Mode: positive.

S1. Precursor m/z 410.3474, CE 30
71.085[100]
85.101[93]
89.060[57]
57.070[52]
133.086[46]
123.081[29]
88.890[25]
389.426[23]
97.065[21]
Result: Likely formula C21H44O6 ([M+NH4]+, ion C21H48NO6+). Class: Organooxygen compounds. The spectrum may be mixed. RT = 134 s.
Chance of each structure for C21H44O6 [M+NH4]+: 2-[2-[2-[2-(2-undecoxyethoxy)ethoxy]ethoxy]ethoxy]ethanol, CCCCCCCCCCCOCCOCCOCCOCCOCCO 30%; CCC(C)CCCCCCCOCCOCCOCCOCCOCCO 5%; none of these 65%

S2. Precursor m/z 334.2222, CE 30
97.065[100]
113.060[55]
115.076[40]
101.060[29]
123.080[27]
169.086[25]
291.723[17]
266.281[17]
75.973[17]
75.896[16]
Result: Fragment formulas: 115.076 C6H11O2+, 113.060 C6H9O2+, 97.065 C6H9O+. Likely formula C16H28O6 ([M+NH4]+, ion C16H32NO6+). The spectrum may be mixed. RT = 134 s

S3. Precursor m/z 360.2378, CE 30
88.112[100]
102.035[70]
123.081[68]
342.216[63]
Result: Best ion formula, uncertain: C18H34NO6+. This scan alone may not settle the call. The spectrum may be mixed. RT = 135 s

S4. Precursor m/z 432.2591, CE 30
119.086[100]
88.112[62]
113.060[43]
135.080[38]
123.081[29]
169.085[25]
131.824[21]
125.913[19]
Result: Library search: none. No confident formula. Fragments with one fitting formula: 119.086 C9H11+, 113.060 C6H9O2+, 88.112 C5H14N+. The spectrum may be mixed. RT = 135 s

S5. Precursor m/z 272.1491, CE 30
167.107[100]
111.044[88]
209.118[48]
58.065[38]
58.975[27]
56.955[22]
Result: Best ion formula, uncertain: C13H22NO5+. This scan alone may not settle the call. RT = 135 s

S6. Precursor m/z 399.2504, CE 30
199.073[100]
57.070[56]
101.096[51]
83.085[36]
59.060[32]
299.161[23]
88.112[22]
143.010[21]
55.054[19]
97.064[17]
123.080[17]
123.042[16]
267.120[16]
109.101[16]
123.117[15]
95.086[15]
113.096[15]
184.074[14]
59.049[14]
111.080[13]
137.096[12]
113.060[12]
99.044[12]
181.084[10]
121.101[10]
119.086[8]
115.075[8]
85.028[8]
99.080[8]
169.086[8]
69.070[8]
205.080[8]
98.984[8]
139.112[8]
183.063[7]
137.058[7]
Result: [M+H]+ of C18H39O7P; best candidate, uncertain: Tri(butoxyethyl)phosphate, CCCCOCCOP(=O)(OCCOCCCC)OCCOCCCC. Class: Organic phosphoric acids and derivatives. RT = 135 s.
Chance of each structure for C18H39O7P [M+H]+: Tri(butoxyethyl)phosphate, CCCCOCCOP(=O)(OCCOCCCC)OCCOCCCC 62%; none of these 38%

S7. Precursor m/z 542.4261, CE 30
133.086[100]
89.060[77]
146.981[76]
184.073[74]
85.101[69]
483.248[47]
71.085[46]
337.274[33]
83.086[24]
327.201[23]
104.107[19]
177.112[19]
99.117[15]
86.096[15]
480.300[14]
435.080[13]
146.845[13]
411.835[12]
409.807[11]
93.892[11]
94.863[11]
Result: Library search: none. No confident formula. Fragments with one fitting formula: 133.086 C6H13O3+, 89.060 C4H9O2+, 85.101 C6H13+. Commonly read as 133.086 (polyethylene glycol unit), 89.060 (polyethylene glycol unit), though other structures fit. RT = 135 s

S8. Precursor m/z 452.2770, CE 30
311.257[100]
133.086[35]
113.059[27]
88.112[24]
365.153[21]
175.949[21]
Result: Likely formula C21H42NO7P ([M+H]+, ion C21H43NO7P+). The spectrum may be mixed. RT = 135 s

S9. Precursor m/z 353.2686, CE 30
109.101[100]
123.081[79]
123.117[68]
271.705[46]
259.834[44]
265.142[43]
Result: Best ion formula, uncertain: C21H37O4+. This scan alone may not settle the call. The spectrum may be mixed. RT = 135 s

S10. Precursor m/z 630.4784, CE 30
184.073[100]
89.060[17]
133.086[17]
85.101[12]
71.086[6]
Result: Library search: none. No confident formula. Fragments with one fitting formula: 89.060 C4H9O2+, 85.101 C6H13+, 71.086 C5H11+. Commonly read as 89.060 (polyethylene glycol unit), though other structures fit. RT = 136 s

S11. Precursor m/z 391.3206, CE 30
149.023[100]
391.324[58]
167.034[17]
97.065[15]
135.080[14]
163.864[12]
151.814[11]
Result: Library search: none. No confident formula. Fragments with one fitting formula: 135.080 C9H11O+, 97.065 C6H9O+. The spectrum may be mixed. RT = 136 s

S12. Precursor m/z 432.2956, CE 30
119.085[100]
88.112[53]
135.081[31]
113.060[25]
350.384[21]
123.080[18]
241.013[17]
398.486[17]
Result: Best ion formula, uncertain: C22H42NO7+. This scan alone may not settle the call. The spectrum may be mixed. RT = 136 s

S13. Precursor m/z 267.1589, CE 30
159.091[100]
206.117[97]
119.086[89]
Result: Ion formula C15H23O4+; adduct and structure open. This scan alone may not settle the call. The spectrum may be mixed. RT = 136 s

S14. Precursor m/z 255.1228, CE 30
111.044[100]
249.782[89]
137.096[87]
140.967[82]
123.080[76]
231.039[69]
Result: Best ion formula, uncertain: C13H19O5+. This scan alone may not settle the call. The spectrum may be mixed. RT = 136 s

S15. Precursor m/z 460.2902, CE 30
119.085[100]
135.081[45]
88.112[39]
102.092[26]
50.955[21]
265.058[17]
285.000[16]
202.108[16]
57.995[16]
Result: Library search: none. No confident formula. Fragments with one fitting formula: 119.085 C9H11+, 88.112 C5H14N+. The spectrum may be mixed. RT = 136 s

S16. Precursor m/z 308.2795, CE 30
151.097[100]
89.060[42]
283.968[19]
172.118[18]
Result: Best ion formula, uncertain: C16H38NO4+. The spectrum may be mixed. RT = 136 s.
Chance of each structure for C16H34O4 [M+NH4]+: 2-[2-(2-decoxyethoxy)ethoxy]ethanol, CCCCCCCCCCOCCOCCOCCO 18%; none of these 82%

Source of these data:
Organism or sample type: Caenorhabditis elegans
Instrument: Thermo Orbitrap ID-X Tribrid
Study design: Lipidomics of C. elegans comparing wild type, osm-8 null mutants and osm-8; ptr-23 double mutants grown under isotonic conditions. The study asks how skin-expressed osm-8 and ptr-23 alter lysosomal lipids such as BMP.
This injection: genotype: osm-8(dr170) ptr-23(dr180) double mutant; medium: NGM plates with OP50, 51 mM NaCl; method: positive mode lipidomics, C18; time: day 1 adult; material: whole worms (day 1 adults)
Data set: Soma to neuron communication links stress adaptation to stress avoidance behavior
